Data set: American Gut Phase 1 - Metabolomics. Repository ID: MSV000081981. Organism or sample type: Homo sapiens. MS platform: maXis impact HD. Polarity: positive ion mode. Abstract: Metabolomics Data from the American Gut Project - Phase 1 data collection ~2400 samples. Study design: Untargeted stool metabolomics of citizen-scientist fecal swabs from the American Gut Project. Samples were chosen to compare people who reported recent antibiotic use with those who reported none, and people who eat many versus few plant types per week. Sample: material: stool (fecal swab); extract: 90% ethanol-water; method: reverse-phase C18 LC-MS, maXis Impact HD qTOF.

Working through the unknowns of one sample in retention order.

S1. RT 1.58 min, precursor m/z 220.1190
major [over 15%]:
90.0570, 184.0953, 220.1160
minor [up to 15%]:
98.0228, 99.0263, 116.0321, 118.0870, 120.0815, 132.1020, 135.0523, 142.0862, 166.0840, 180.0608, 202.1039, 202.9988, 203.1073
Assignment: Small ions: 142.0862 C7H12NO2+, 132.1020 C6H14NO2+.

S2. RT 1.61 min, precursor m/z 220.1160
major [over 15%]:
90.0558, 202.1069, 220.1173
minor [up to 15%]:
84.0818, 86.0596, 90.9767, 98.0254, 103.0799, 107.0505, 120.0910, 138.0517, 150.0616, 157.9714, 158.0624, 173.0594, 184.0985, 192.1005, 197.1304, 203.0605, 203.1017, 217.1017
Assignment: Ion formula C9H18NO5+; adduct and structure open. This scan alone may not settle the call.

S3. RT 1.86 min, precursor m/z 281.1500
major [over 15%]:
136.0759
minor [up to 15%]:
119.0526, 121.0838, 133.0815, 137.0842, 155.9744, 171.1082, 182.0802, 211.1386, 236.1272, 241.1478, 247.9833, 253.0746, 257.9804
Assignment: Ion C14H21N2O4+, likely [M+H]+ of C14H20N2O4; structure open. Likely class: Carboxylic acids and derivatives.
